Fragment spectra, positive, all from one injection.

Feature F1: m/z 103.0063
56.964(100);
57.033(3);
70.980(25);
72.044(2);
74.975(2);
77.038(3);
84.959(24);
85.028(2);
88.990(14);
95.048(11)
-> Likely inorganic or metal-containing ion. Retention time: 11.7 min.

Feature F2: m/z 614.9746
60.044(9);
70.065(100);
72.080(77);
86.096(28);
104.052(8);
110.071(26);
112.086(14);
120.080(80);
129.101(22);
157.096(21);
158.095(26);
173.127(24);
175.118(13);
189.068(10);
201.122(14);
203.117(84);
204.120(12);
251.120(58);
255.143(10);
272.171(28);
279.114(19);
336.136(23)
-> Low-mass fragments fit 173.127 C8H17N2O2+, 158.095 C11H12N+, 157.096 C7H13N2O2+, 129.101 C6H13N2O+, 120.080 C8H10N+, 112.086 C5H10N3+, 110.071 C5H8N3+, 86.096 C5H12N+, 72.080 C4H10N+, 70.065 C4H8N+, 60.044 C2H6NO+. Retention time: 11.7 min.

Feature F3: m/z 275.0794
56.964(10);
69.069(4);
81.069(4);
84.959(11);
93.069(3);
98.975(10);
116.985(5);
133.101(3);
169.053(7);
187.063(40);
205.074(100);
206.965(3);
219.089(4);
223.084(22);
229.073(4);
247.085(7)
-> Probably not a sample metabolite as such: calcium adduct ion, CaC10H19O6+. Retention time: 11.7 min.

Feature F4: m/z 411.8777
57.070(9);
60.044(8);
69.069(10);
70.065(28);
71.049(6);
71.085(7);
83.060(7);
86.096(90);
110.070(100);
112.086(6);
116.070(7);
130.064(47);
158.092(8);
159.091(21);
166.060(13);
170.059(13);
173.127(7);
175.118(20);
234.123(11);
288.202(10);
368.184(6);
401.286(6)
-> Low-mass fragments fit 173.127 C8H17N2O2+, 159.091 C10H11N2+, 130.064 C9H8N+, 116.070 C5H10NO2+, 112.086 C5H10N3+, 110.070 C5H8N3+, 86.096 C5H12N+, 83.060 C4H7N2+, 71.085 C5H11+, 71.049 C4H7O+, 70.065 C4H8N+, 69.069 C5H9+, 60.044 C2H6NO+, 57.070 C4H9+. Retention time: 11.7 min.

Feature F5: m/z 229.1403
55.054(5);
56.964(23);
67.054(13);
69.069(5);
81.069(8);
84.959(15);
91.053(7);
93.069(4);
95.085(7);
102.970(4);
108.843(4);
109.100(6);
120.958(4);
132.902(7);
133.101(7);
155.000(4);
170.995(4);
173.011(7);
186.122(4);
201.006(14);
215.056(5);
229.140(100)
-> Ion formula probably C10H22NaO4+. Retention time: 11.7 min.

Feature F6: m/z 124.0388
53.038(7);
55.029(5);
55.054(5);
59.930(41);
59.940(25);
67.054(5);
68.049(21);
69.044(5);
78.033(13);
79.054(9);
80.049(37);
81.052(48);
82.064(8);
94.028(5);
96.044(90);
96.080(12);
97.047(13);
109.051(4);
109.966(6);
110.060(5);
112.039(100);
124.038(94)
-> C6H6NO2+; most likely C6H5NO2 as [M+H]+. No structure assigned. Retention time: 11.7 min.
Assigned peaks: 53.038 C4H5+; 68.049 C4H6N+; 78.033 C5H4N+; 80.049 C5H6N+; 94.028 C5H4NO+; 96.044 C5H6NO+; 124.038 precursor
Ranked candidates for C6H5NO2 [M+H]+: nicotinic acid, O=C(O)c1cccnc1: 0.22; 5-hydroxypyridine-2-carbaldehyde, O=Cc1ccc(O)cn1: 0.11; something else: 0.67

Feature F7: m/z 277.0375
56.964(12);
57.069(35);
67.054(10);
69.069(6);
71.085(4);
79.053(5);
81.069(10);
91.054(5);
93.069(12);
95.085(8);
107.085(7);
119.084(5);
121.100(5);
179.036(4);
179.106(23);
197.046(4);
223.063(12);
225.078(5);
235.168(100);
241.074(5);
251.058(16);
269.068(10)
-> Probably not a sample metabolite as such: calcium adduct ion, CaC12H13O5+. Retention time: 11.7 min.

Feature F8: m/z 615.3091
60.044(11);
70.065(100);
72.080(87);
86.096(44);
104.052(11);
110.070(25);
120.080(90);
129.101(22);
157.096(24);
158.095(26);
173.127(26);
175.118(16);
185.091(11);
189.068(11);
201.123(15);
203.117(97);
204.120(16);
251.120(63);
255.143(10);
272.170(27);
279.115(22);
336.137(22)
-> Low-mass fragments fit 173.127 C8H17N2O2+, 158.095 C11H12N+, 157.096 C7H13N2O2+, 129.101 C6H13N2O+, 120.080 C8H10N+, 110.070 C5H8N3+, 86.096 C5H12N+, 72.080 C4H10N+, 70.065 C4H8N+, 60.044 C2H6NO+. Retention time: 11.7 min.

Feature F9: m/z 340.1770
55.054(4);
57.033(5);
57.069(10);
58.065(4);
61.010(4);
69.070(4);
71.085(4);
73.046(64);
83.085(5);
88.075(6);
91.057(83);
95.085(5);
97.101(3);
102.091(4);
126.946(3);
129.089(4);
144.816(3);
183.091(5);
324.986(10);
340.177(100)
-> Likely metal adduct ion. Retention time: 11.8 min.

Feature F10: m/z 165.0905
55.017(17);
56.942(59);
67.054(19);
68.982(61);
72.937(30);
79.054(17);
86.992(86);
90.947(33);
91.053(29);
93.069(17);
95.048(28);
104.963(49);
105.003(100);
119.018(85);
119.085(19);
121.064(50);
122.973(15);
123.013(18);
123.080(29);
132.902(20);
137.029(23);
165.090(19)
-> Ion formula probably C10H13O2+. A better scan would help confirm this. Much of the strong signal is not assigned to this ion. Retention time: 11.8 min.

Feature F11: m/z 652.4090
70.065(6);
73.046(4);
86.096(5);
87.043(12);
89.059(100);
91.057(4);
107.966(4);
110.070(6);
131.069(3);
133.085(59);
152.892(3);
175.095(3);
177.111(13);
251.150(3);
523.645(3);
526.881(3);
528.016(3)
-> Likely HO-PEG14-OH, OCCOCCOCCOCCOCCOCCOCCOCCOCCOCCOCCOCCOCCOCCO (C28H58O15, [M+NH4]+). Class: Organooxygen compounds. Retention time: 11.8 min.
Assigned peaks: 87.043 C4H7O2+; 89.059 C4H9O2+ from *CCOCCO; 133.085 C6H13O3+ from *CCOCCOCCO; 177.111 C8H17O4+ from *CCOCCOCCOCCO
Ranked candidates for C28H58O15 [M+NH4]+: HO-PEG14-OH, OCCOCCOCCOCCOCCOCCOCCOCCOCCOCCOCCOCCOCCOCCO: 0.84; something else: 0.16

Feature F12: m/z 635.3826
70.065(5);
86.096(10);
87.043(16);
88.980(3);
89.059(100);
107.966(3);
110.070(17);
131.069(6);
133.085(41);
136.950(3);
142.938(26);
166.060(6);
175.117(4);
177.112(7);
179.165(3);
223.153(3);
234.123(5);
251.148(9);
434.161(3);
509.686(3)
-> Likely HO-PEG14-OH, OCCOCCOCCOCCOCCOCCOCCOCCOCCOCCOCCOCCOCCOCCO (C28H58O15, [M+H]+). Class: Organooxygen compounds. Retention time: 11.8 min.
Assigned peaks: 87.043 C4H7O2+; 89.059 C4H9O2+ from *CCOCCO; 131.069 C6H11O3+; 133.085 C6H13O3+ from *CCOCCOCCO; 177.112 C8H17O4+ from *CCOCCOCCOCCO
Ranked candidates for C28H58O15 [M+H]+: HO-PEG14-OH, OCCOCCOCCOCCOCCOCCOCCOCCOCCOCCOCCOCCOCCOCCO: 0.78; something else: 0.22

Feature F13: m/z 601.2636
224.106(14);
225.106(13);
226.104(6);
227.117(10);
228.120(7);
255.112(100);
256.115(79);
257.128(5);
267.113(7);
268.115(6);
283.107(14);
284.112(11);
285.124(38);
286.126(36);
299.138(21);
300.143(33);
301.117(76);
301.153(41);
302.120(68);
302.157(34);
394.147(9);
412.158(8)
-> Ion formula probably C33H37N4O7+. Retention time: 11.8 min.
Assigned peaks: 224.106 C15H14NO+; 225.106 C7H17N2O6+; 227.117 C14H15N2O+; 255.112 C15H15N2O2+; 256.115 C10H16N4O4+•; 268.115 C13H18NO5+; 284.112 C13H18NO6+; 285.124 C19H15N3+•; 300.143 C14H22NO6+; 301.117 C16H17N2O4+; 301.153 C17H21N2O3+; 302.120 C11H18N4O6+•; 302.157 C14H24NO6+

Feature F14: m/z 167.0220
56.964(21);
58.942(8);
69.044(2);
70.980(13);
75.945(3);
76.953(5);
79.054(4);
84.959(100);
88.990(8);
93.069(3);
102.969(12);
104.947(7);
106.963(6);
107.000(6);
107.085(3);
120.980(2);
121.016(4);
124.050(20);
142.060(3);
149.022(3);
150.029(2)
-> Likely inorganic or metal-containing ion. Retention time: 11.8 min.

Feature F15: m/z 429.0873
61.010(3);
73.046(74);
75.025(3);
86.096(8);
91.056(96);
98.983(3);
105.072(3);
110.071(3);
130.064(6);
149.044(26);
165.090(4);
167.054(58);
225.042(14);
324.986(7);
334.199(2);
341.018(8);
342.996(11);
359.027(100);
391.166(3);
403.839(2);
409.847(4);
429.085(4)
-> Likely siloxane background ion. Retention time: 11.8 min.

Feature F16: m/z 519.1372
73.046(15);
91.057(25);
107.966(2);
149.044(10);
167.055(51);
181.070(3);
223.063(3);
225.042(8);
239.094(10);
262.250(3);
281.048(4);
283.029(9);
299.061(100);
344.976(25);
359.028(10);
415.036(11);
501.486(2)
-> Likely siloxane background ion. Retention time: 11.8 min.

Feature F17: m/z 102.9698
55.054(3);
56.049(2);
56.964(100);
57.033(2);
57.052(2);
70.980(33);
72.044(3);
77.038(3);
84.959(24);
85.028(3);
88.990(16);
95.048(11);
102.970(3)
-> Probably not a sample metabolite as such: calcium adduct ion, CaCH3O3+. Retention time: 11.8 min.

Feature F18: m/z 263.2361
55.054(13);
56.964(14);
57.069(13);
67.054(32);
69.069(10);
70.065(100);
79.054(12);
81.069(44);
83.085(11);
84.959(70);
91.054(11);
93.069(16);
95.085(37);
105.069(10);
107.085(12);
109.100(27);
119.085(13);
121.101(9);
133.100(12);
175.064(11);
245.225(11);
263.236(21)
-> Losses from the precursor: H2O to 245.225. Low-mass fragments fit 133.100 C10H13+, 121.101 C9H13+, 119.085 C9H11+, 109.100 C8H13+, 107.085 C8H11+, 105.069 C8H9+, 95.085 C7H11+, 93.069 C7H9+, 91.054 C7H7+, 83.085 C6H11+, 81.069 C6H9+, 79.054 C6H7+, 69.069 C5H9+, 67.054 C5H7+, 57.069 C4H9+, 55.054 C4H7+. Retention time: 11.8 min.

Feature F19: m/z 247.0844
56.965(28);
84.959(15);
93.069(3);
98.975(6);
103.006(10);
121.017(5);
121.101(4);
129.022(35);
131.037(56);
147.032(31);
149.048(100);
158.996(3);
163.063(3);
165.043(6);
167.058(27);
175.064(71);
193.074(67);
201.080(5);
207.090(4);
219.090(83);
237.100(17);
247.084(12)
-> Probably not a sample metabolite as such: calcium adduct ion, CaC9H19O5+. Retention time: 11.8 min.

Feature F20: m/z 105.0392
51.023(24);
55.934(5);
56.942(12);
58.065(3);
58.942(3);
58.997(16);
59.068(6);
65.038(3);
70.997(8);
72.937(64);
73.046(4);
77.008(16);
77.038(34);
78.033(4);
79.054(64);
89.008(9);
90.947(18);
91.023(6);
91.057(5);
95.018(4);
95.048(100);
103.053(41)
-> Losses from the precursor: C2H4 to 77.008, C2H6O to 58.997. Retention time: 11.8 min.

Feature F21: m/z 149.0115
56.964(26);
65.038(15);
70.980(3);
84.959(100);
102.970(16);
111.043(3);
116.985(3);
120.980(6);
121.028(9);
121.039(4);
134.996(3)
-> Probably not a sample metabolite as such: calcium adduct ion, CaC3H9O4+. A better scan would help confirm this. Retention time: 11.8 min.

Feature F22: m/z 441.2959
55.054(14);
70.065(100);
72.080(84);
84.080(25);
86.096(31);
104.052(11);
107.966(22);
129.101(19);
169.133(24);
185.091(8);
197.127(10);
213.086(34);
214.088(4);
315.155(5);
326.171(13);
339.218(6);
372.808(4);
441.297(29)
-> Low-mass fragments fit 169.133 C9H17N2O+, 129.101 C6H13N2O+, 86.096 C5H12N+, 84.080 C5H10N+, 72.080 C4H10N+, 70.065 C4H8N+, 55.054 C4H7+. Retention time: 11.8 min.

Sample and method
Organism: Homo sapiens
Mass spectrometer: Orbitrap Fusion Lumos
This injection: material: plasma (NIST RM 8231 suite); method: C18 HSS T3, positive mode; group: suite 3 material C; extract: cold ethanol protein precipitation
Project: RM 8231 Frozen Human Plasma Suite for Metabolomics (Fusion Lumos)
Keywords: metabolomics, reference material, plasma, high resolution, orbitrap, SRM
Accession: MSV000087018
